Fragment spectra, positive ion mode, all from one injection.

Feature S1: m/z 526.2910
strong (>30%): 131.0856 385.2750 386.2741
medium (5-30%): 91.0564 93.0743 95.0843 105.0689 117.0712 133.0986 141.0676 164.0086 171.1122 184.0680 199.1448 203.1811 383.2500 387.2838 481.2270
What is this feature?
The ion is C27H45NO7P+. This scan alone may not settle the call. (p = 0.96). Observed at 6.4 min.
Fragment ions: 95.0843: C7H11+ | 105.0689: C8H9+ | 131.0856: C10H11+ | 141.0676: C4H14O3P+ | 385.2750: C25H37O3+ (loss of C2H8NO4P)

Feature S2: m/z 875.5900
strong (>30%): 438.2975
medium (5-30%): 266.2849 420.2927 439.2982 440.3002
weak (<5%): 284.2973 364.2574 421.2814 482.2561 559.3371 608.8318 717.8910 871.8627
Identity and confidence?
Best ion formula, uncertain: C42H89N2O12P2+. This ion alone may not settle the call. (p = 0.60). Observed at 6.9 min.
Fragment ions: 266.2849: C18H36N+

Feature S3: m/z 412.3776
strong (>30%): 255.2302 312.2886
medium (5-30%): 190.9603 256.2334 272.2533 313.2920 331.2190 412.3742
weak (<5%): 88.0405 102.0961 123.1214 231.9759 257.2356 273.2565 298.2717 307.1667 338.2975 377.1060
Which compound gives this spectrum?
The ion is C25H50NO3+. This scan alone may not settle the call. (p = 0.95). Observed at 7.1 min.
Fragment ions: 255.2302: C16H31O2+ (loss of C9H19NO) | 298.2717: C18H36NO2+ (loss of C7H14O) | 312.2886: C19H38NO2+ (loss of C6H12O) | 412.3742: C25H50NO3+ (precursor)

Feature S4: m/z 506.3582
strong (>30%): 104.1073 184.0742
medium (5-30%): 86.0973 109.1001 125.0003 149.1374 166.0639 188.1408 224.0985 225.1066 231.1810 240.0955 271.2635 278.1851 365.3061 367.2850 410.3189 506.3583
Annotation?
The ion is C26H53NO6P+. Class: Glycerophospholipids. (p = 1.00). Observed at 7.1 min.
Fragment ions: 104.1073: C5H14NO+ | 109.1001: C8H13+ | 125.0003: C2H6O4P+ | 166.0639: C12H8N+ | 271.2635: C17H35O2+ | 365.3061: C23H41O3+ (loss of C3H12NO3P) | 506.3583: C26H53NO6P+ (precursor)

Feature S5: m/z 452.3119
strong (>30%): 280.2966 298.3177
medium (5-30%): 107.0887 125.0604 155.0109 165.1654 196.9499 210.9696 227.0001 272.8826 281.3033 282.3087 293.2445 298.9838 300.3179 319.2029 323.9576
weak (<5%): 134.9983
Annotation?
Best ion formula, uncertain: C22H47NO6P+. This scan alone may not settle the call. Observed at 7.1 min.

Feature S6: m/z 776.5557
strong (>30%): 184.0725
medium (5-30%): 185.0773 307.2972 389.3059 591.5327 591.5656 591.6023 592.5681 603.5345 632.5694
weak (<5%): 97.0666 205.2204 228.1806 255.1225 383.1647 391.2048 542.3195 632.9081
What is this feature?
Best ion formula, uncertain: C45H79NO7P+. (p = 0.74). Observed at 7.1 min.
Fragment ions: 307.2972: C21H39O+ | 389.3059: C25H41O3+ | 391.2048: C29H27O+ | 542.3195: C28H49NO7P+ | 591.5327: C38H71O4+ (loss of C7H8NO3P) | 603.5345: C39H71O4+ (loss of C6H8NO3P)

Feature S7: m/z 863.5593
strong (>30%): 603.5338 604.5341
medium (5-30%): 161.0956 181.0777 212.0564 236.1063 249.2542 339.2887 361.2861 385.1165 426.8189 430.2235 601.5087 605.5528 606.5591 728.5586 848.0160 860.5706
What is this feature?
Ion C45H84O13P+, likely [M+H]+ of C45H83O13P; structure open. (p = 0.80). Observed at 7.2 min.
Fragment ions: 161.0956: C11H13O+ | 339.2887: C21H39O3+ | 385.1165: C21H22O5P+ | 603.5338: C39H71O4+

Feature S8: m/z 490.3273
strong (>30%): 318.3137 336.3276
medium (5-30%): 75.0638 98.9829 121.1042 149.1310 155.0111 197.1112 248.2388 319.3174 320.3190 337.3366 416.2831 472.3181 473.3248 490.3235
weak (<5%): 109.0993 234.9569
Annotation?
Tentatively the lipid LPE O-20:3 (C25H48NO6P, [M+H]+). This scan alone may not settle the call. (p = 0.61). Observed at 7.2 min.
Fragment ions: 318.3137: C22H40N+ (loss of C3H9O6P) | 472.3181: C25H47NO5P+ (loss of H2O) | 490.3235: C25H49NO6P+ (precursor)

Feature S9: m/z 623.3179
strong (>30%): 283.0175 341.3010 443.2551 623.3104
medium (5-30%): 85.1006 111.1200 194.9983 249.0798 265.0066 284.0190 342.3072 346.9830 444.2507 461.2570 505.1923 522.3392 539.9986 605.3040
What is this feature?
Neutral losses: C6H12O6 to 443.2551. Low-mass fragments fit 85.1006 C6H13+. Observed at 7.2 min.

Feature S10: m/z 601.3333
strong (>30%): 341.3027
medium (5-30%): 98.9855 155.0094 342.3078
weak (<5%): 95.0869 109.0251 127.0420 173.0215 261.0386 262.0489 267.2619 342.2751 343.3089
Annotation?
Tentatively the lipid LPI 18:0 (C27H53O12P, [M+H]+). (p = 0.68). Observed at 7.2 min.
Fragment ions: 155.0094: C3H8O5P+ | 173.0215: C3H10O6P+ | 341.3027: C21H41O3+

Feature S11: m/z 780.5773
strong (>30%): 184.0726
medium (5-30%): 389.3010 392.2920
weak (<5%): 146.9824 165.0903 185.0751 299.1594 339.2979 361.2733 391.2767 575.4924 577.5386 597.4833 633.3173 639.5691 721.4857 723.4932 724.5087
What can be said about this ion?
Best ion formula, uncertain: C45H81NO7P+. Observed at 7.3 min.

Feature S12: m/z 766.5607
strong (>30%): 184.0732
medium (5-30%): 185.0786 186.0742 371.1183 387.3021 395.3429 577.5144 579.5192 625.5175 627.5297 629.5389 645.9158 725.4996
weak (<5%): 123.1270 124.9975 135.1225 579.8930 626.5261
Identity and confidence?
Best ion formula, uncertain: C40H81NO10P+. This scan alone may not settle the call. (p = 0.73). Observed at 7.3 min.
Fragment ions: 577.5144: C37H69O4+ (loss of C3H12NO6P) | 626.5261: C37H73NO4P+ (loss of C3H8O6)

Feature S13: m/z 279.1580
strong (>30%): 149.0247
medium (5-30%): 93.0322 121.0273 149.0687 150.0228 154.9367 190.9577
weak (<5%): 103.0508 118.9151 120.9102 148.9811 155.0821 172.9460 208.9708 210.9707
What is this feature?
Ion C16H23O4+, likely [M+H]+ of C16H22O4; structure open. Observed at 7.3 min.

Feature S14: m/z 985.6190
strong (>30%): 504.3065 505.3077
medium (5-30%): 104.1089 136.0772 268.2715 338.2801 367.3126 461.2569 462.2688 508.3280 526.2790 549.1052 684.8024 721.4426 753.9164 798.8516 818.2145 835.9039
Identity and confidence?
Best ion formula, uncertain: C56H89O14+. This scan alone may not settle the call. (p = 0.78). Observed at 7.3 min.
Fragment ions: 461.2569: C19H41O12+ | 504.3065: C29H44O7+•

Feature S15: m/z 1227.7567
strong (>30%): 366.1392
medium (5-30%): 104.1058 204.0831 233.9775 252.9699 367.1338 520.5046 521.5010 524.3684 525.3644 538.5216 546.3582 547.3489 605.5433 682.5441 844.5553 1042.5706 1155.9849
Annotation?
Ion C60H111N2O23+, likely [M+H]+ of C60H110N2O23; structure open. (p = 0.74). Observed at 7.4 min.
Fragment ions: 104.1058: C5H14NO+ | 366.1392: C14H24NO10+ | 844.5553: C41H82NO16+ | 1042.5706: C49H88NO22+ (loss of C11H23NO)
Ranked candidates for C60H110N2O23 [M+H]+: Gb4Cer d18:1/16:0, CCCCCCCCCCCCCC=CC(O)C(COC1OC(CO)C(OC2OC(CO)C(OC3OC(CO)C(O)C(OC4OC(CO)C(O)C(O)C4NC(C)=O)C3O)C(O)C2O)C(O)C1O)NC(=O)CCCCCCCCCCCCCCC: 19% | GA1 d18:0/32:6, CCCCCCCCCC=CCCCCC(=O)NC(COC1OC(CO)C(OC2OC(CO)C(OC3OC(CO)C(O)C(OC4OC(CO)C(O)C(O)C4O)C3NC(C)=O)C(O)C2O)C(O)C1O)C(O)CCCCCCCCCCCCCCC: 9% | GA1 d18:0/28:5, CCCCCCC=CCCCCCCCC(=O)NC(COC1OC(CO)C(OC2OC(CO)C(OC3OC(CO)C(O)C(OC4OC(CO)C(O)C(O)C4O)C3NC(C)=O)C(O)C2O)C(O)C1O)C(O)CCCCCCCCCCCCCCC: 8% | GA1 d18:1/16:0, CCCCCCCCCCCCCC=CC(O)C(COC1OC(CO)C(OC2OC(CO)C(OC3OC(CO)C(O)C(OC4OC(CO)C(O)C(O)C4O)C3NC(C)=O)C(O)C2O)C(O)C1O)NC(=O)CCCCCCCCCCCCCCC: 7% | GA1 d20:0/14:1, CCCCC=CCCCCCCCC(=O)NC(COC1OC(CO)C(OC2OC(CO)C(OC3OC(CO)C(O)C(OC4OC(CO)C(O)C(O)C4O)C3NC(C)=O)C(O)C2O)C(O)C1O)C(O)CCCCCCCCCCCCCCCCC: 7% | something else: 50%

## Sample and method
Organism: Homo sapiens
Instrument: maXis
Sample: method: Bruker maXis Impact II, C18 reversed-phase LC-MS/MS; material: sputum; extract: ethyl acetate and methanol; clinical group: cystic fibrosis
Dataset: Longitudinal CF Sputum Samples
